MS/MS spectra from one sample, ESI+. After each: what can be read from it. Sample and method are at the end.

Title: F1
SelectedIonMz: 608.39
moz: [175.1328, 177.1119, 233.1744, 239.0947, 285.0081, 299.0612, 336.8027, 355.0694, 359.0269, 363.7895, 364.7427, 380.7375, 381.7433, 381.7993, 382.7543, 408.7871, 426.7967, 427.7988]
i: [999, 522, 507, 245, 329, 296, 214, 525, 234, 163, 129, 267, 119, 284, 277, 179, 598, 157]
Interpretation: Likely siloxane background ion. A better scan would help confirm this. Confidence 0.93. Eluted at 4535 s.

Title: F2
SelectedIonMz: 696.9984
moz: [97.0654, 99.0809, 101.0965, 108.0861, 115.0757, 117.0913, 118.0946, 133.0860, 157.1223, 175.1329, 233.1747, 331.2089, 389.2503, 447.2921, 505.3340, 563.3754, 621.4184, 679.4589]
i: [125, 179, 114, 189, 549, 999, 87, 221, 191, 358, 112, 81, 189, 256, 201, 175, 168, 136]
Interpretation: Small ions: 117.0913 C6H13O2+, 115.0757 C6H11O2+, 101.0965 C6H13O+, 99.0809 C6H11O+, 97.0654 C6H9O+. Eluted at 4545 s.

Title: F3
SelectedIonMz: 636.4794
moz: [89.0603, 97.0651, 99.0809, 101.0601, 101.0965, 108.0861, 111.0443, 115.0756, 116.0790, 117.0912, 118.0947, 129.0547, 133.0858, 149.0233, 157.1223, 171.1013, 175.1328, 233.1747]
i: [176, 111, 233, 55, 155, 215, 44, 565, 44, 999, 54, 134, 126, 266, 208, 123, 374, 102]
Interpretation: Small ions: 117.0912 C6H13O2+, 115.0756 C6H11O2+, 101.0965 C6H13O+, 101.0601 C5H9O2+, 99.0809 C6H11O+, 97.0651 C6H9O+, 89.0603 C4H9O2+. Eluted at 4532 s.

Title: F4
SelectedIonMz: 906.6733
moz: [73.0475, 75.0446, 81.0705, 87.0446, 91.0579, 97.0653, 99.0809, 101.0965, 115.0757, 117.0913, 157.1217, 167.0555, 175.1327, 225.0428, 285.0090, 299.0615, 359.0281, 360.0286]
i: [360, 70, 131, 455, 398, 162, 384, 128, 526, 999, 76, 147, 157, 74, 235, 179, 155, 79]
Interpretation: Small ions: 117.0913 C6H13O2+, 115.0757 C6H11O2+, 101.0965 C6H13O+, 99.0809 C6H11O+, 97.0653 C6H9O+, 87.0446 C4H7O2+, 81.0705 C6H9+, 75.0446 C3H7O2+. Eluted at 4541 s.

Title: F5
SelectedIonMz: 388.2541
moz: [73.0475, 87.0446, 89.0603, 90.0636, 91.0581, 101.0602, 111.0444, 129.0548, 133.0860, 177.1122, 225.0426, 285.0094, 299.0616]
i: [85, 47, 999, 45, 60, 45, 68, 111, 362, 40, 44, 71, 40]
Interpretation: Small ions: 129.0548 C6H9O3+, 111.0444 C6H7O2+, 89.0603 C4H9O2+. Eluted at 4543 s.

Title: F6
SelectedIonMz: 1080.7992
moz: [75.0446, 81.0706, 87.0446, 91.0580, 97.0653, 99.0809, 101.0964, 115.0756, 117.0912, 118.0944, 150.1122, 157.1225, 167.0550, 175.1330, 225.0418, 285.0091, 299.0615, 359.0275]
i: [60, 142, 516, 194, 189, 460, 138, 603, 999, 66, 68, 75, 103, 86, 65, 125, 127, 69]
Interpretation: Small ions: 117.0912 C6H13O2+, 115.0756 C6H11O2+, 101.0964 C6H13O+, 99.0809 C6H11O+, 97.0653 C6H9O+, 87.0446 C4H7O2+, 81.0706 C6H9+, 75.0446 C3H7O2+. Eluted at 4538 s.

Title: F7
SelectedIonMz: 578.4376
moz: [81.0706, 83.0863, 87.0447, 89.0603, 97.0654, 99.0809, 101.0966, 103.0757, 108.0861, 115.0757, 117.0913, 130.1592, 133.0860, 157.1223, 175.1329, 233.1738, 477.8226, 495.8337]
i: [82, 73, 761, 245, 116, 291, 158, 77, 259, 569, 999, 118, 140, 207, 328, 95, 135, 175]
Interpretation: Small ions: 130.1592 C8H20N+, 117.0913 C6H13O2+, 115.0757 C6H11O2+, 103.0757 C5H11O2+, 101.0966 C6H13O+, 99.0809 C6H11O+, 97.0654 C6H9O+, 89.0603 C4H9O2+, 87.0447 C4H7O2+, 83.0863 C6H11+, 81.0706 C6H9+. Eluted at 4532 s.

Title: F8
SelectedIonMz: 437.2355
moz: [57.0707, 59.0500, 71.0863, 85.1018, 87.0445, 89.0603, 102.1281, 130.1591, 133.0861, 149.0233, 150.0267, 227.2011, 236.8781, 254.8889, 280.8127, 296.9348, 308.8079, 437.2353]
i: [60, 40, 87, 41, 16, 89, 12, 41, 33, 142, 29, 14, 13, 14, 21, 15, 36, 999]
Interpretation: Small ions: 133.0861 C6H13O3+, 130.1591 C8H20N+, 102.1281 C6H16N+, 89.0603 C4H9O2+, 87.0445 C4H7O2+, 85.1018 C6H13+, 71.0863 C5H11+, 59.0500 C3H7O+, 57.0707 C4H9+. Eluted at 4544 s.

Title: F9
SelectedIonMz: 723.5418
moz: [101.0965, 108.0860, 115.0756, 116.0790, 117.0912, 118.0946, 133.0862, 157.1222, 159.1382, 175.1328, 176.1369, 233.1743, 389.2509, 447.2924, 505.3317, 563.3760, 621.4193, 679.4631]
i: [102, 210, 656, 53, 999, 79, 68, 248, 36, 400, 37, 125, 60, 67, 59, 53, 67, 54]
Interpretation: Small ions: 133.0862 C6H13O3+, 117.0912 C6H13O2+, 115.0756 C6H11O2+, 101.0965 C6H13O+. Eluted at 4536 s.

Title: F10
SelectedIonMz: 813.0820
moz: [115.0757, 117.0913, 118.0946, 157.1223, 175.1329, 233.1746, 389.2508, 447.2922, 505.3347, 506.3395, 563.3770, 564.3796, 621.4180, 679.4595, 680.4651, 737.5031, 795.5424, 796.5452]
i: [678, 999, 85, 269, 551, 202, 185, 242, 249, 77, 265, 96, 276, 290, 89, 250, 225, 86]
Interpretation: Small ions: 117.0913 C6H13O2+, 115.0757 C6H11O2+. Eluted at 4544 s.

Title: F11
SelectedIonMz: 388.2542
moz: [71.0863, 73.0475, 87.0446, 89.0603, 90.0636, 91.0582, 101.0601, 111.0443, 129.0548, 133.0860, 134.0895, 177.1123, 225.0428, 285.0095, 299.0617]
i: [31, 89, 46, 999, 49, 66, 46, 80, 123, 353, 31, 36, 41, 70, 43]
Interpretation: Small ions: 129.0548 C6H9O3+, 111.0443 C6H7O2+, 89.0603 C4H9O2+. Eluted at 4532 s.

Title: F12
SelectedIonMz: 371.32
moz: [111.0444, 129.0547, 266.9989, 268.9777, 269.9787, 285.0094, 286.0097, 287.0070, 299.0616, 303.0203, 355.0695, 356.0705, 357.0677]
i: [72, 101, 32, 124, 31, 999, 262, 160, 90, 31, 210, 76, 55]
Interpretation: Likely siloxane background ion. A better scan would help confirm this. Confidence 0.93. Eluted at 4546 s.

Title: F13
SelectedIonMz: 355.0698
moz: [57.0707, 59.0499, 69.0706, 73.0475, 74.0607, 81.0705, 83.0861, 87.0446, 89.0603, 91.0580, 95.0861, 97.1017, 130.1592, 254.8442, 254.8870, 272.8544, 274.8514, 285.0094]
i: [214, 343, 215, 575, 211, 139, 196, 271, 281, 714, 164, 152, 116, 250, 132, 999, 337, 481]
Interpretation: Small ions: 130.1592 C8H20N+, 97.1017 C7H13+, 95.0861 C7H11+, 89.0603 C4H9O2+, 87.0446 C4H7O2+, 83.0861 C6H11+, 81.0705 C6H9+, 74.0607 C3H8NO+, 69.0706 C5H9+, 59.0499 C3H7O+, 57.0707 C4H9+. Eluted at 4532 s.

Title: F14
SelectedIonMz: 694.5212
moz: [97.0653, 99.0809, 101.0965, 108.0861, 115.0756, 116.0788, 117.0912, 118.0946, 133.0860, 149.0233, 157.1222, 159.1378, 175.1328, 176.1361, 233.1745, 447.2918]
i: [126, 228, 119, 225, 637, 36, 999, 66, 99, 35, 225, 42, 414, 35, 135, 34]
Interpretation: Small ions: 117.0912 C6H13O2+, 115.0756 C6H11O2+, 101.0965 C6H13O+, 99.0809 C6H11O+, 97.0653 C6H9O+. Eluted at 4537 s.

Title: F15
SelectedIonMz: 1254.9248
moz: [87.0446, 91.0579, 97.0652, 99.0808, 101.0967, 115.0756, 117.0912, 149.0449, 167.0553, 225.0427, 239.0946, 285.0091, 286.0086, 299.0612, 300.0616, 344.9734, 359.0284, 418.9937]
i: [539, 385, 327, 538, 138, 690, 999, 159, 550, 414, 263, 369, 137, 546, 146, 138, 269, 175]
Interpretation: Small ions: 117.0912 C6H13O2+, 115.0756 C6H11O2+, 101.0967 C6H13O+, 99.0808 C6H11O+, 97.0652 C6H9O+, 87.0446 C4H7O2+. Eluted at 4534 s.

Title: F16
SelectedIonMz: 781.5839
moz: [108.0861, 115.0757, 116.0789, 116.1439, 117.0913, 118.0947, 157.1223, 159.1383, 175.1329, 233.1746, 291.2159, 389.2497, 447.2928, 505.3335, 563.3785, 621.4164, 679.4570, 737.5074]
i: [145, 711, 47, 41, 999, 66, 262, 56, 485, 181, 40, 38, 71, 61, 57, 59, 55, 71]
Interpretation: Small ions: 159.1383 C9H19O2+, 117.0913 C6H13O2+, 115.0757 C6H11O2+. Eluted at 4541 s.

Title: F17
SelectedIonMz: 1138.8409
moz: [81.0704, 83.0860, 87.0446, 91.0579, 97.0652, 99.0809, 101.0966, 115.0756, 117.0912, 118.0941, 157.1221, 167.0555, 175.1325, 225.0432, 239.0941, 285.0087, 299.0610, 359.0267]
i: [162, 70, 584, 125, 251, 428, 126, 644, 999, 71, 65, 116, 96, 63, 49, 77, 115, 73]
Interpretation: Small ions: 117.0912 C6H13O2+, 115.0756 C6H11O2+, 101.0966 C6H13O+, 99.0809 C6H11O+, 97.0652 C6H9O+, 87.0446 C4H7O2+, 83.0860 C6H11+, 81.0704 C6H9+. Eluted at 4540 s.

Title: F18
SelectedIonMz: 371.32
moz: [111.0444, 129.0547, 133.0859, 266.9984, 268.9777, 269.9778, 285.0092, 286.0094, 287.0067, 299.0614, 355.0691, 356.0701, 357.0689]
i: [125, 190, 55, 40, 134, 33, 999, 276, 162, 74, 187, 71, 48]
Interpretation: Likely siloxane background ion. A better scan would help confirm this. Confidence 0.93. Eluted at 4534 s.

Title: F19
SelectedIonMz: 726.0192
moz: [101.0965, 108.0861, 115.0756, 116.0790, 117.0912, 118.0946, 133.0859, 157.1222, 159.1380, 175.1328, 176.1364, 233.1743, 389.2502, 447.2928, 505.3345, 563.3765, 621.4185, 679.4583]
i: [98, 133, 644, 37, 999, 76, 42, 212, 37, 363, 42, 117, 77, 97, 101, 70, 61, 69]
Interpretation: Small ions: 117.0912 C6H13O2+, 115.0756 C6H11O2+, 101.0965 C6H13O+. Eluted at 4535 s.

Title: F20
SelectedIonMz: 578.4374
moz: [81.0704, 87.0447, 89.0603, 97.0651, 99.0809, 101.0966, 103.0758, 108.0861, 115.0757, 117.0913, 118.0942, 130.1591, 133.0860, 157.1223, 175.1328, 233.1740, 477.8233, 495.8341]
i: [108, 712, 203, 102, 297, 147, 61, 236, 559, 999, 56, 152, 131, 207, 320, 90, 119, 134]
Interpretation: Small ions: 130.1591 C8H20N+, 117.0913 C6H13O2+, 115.0757 C6H11O2+, 103.0758 C5H11O2+, 101.0966 C6H13O+, 99.0809 C6H11O+, 97.0651 C6H9O+, 89.0603 C4H9O2+, 87.0447 C4H7O2+, 81.0704 C6H9+. Eluted at 4543 s.

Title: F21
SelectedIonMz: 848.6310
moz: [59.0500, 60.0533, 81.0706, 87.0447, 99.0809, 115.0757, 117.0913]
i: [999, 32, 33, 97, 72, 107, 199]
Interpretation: Small ions: 117.0913 C6H13O2+, 115.0757 C6H11O2+, 99.0809 C6H11O+, 87.0447 C4H7O2+, 59.0500 C3H7O+. Eluted at 4541 s.

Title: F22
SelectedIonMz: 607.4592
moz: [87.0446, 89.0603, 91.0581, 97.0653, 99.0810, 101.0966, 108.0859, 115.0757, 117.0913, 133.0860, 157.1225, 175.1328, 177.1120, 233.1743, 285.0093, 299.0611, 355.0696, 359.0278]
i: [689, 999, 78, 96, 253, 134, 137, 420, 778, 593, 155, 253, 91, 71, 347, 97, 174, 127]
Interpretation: Small ions: 117.0913 C6H13O2+, 115.0757 C6H11O2+, 101.0966 C6H13O+, 99.0810 C6H11O+, 97.0653 C6H9O+, 89.0603 C4H9O2+, 87.0446 C4H7O2+. Eluted at 4534 s.

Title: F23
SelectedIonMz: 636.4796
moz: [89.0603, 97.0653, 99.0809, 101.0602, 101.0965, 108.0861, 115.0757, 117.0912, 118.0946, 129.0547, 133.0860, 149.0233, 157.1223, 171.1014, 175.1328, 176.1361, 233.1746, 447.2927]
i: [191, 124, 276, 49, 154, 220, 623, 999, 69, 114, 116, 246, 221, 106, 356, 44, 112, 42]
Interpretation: Small ions: 117.0912 C6H13O2+, 115.0757 C6H11O2+, 101.0965 C6H13O+, 99.0809 C6H11O+, 97.0653 C6H9O+, 89.0603 C4H9O2+. Eluted at 4542 s.

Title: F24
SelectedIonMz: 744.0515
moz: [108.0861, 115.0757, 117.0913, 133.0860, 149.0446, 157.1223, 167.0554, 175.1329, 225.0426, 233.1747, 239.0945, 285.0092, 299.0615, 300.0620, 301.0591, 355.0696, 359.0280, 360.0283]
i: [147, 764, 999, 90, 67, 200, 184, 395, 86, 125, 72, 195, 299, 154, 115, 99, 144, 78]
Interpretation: Small ions: 117.0913 C6H13O2+, 115.0757 C6H11O2+. Eluted at 4531 s.

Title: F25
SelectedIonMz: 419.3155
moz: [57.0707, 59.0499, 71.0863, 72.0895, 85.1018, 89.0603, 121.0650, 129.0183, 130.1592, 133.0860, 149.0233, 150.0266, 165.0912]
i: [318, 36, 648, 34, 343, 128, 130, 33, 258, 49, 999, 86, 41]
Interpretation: Small ions: 130.1592 C8H20N+, 121.0650 C8H9O+, 89.0603 C4H9O2+, 85.1018 C6H13+, 71.0863 C5H11+, 57.0707 C4H9+. Eluted at 4532 s.

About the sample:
Species: Theonella swinhoei
Instrument: Q Exactive
Preparation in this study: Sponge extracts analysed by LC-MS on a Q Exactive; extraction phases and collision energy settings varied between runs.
Title: Theonella swinhoei (white chemotype)
